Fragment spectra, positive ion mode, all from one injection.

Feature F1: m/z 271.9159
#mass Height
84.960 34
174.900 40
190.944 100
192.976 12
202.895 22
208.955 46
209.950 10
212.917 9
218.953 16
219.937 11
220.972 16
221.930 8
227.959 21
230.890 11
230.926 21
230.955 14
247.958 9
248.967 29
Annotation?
Reads as inorganic or metal-containing ion. This scan alone may not settle the call. RT = 51 s

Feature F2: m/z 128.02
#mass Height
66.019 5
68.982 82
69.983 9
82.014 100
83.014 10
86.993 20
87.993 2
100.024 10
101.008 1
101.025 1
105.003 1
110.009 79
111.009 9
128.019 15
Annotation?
Reads as magnesium adduct ion (MgC3H6NO3+). RT = 52 s

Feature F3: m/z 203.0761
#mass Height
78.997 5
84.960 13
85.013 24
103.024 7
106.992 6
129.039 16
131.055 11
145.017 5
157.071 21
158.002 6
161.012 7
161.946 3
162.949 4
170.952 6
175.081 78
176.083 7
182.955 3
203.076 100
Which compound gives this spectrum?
No formula scored well. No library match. RT = 53 s

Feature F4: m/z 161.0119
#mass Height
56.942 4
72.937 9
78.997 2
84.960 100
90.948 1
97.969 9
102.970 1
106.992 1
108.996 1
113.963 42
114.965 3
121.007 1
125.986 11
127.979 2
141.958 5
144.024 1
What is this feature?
Reads as inorganic or metal-containing ion. RT = 53 s

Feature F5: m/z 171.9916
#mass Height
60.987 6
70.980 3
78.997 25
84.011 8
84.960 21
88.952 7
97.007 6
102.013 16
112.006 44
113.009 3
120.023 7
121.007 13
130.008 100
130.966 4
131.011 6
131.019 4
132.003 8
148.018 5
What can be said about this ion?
Reads as inorganic or metal-containing ion. This scan alone may not settle the call. RT = 53 s

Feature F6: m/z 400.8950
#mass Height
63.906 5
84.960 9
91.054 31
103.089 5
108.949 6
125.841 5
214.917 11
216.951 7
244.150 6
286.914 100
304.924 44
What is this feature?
Reads as inorganic or metal-containing ion. This scan alone may not settle the call. RT = 53 s

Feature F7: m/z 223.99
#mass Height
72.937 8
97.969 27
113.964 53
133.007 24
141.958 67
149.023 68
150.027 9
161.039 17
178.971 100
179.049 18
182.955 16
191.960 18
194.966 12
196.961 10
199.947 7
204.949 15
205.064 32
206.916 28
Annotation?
Reads as inorganic or metal-containing ion. RT = 54 s

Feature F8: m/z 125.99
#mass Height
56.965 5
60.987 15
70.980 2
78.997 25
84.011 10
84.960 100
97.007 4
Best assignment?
Reads as inorganic or metal-containing ion. RT = 55 s

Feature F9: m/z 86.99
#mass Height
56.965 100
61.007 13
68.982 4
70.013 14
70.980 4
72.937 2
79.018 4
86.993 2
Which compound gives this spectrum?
Reads as inorganic or metal-containing ion. RT = 55 s

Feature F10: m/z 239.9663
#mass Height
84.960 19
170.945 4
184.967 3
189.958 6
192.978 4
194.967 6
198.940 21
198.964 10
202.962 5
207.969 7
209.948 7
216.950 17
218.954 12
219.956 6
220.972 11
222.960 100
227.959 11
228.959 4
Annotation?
Reads as inorganic or metal-containing ion. This scan alone may not settle the call. RT = 55 s

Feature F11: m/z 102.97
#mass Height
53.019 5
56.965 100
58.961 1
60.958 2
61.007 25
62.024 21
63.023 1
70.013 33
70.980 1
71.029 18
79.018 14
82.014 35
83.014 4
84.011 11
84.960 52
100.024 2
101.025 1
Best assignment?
No formula scored well. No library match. RT = 57 s

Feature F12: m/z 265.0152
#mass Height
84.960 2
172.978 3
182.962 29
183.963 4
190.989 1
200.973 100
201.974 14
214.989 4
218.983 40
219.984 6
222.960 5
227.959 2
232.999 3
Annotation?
Reads as inorganic or metal-containing ion. RT = 58 s

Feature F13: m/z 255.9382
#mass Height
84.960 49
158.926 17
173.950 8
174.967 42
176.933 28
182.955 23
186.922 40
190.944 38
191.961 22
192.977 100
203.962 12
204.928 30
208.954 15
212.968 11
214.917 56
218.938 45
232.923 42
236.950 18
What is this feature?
Reads as inorganic or metal-containing ion. RT = 60 s

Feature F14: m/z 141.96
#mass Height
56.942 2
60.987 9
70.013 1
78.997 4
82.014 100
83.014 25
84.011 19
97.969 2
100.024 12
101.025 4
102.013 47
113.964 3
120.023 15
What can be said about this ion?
Reads as iron adduct ion (FeC3H4NO2+). RT = 60 s

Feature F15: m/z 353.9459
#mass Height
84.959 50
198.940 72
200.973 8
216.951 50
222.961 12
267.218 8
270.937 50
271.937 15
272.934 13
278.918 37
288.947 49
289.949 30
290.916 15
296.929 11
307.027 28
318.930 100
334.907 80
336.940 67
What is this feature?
Reads as inorganic or metal-containing ion. This scan alone may not settle the call. RT = 61 s

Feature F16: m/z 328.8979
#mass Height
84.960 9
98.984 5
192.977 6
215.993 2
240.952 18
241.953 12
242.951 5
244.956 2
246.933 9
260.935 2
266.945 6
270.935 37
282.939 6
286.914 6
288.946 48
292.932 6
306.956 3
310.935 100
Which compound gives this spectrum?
Reads as inorganic or metal-containing ion. This scan alone may not settle the call. RT = 62 s

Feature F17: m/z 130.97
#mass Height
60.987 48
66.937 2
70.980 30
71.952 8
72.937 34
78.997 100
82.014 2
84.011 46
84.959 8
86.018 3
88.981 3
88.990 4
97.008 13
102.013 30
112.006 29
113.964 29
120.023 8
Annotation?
Reads as inorganic or metal-containing ion. This scan alone may not settle the call. RT = 62 s

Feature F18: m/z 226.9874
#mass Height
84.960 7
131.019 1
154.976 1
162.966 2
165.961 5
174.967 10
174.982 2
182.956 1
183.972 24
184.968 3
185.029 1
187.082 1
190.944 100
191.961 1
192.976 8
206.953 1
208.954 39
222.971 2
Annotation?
Reads as inorganic or metal-containing ion. This scan alone may not settle the call. RT = 63 s

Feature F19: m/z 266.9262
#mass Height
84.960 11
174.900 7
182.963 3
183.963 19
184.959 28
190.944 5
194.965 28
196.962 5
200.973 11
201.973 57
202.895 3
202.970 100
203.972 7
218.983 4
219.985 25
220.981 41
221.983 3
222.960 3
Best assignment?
Reads as inorganic or metal-containing ion. RT = 64 s

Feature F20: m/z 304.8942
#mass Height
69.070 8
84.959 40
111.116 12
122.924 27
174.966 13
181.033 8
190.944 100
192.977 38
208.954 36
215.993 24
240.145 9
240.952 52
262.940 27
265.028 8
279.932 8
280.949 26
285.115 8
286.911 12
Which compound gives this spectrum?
Reads as inorganic or metal-containing ion. This scan alone may not settle the call. RT = 65 s

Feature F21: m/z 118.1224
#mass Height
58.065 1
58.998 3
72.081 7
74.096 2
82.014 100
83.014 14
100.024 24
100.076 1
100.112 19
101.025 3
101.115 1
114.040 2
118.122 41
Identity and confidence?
Low-mass fragments fit 100.112 C6H14N+, 72.081 C4H10N+. No formula scored well. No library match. RT = 65 s

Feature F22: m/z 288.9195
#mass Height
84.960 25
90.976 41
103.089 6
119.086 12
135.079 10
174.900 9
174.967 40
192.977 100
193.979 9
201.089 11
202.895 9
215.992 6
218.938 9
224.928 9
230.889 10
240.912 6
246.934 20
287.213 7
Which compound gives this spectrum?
Reads as inorganic or metal-containing ion. This scan alone may not settle the call. RT = 65 s

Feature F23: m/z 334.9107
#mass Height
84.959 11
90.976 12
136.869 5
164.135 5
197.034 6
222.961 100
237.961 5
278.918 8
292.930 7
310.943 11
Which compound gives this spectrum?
Reads as inorganic or metal-containing ion. This scan alone may not settle the call. RT = 66 s

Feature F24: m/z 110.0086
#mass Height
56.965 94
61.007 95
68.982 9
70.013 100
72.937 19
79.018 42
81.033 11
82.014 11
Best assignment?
No formula scored well. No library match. RT = 69 s

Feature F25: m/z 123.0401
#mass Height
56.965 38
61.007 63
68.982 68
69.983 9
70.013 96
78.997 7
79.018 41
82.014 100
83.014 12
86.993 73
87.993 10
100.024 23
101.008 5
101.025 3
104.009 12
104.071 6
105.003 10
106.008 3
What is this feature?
No formula scored well. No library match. RT = 70 s

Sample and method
Organisms in the study include: Bacteria, Fungi
MS platform: Q Exactive Plus
Method: reverse phase LC-MS/MS, Q Exactive Plus
Material: wood shavings extract
Extract: 50% methanol soak
Dataset: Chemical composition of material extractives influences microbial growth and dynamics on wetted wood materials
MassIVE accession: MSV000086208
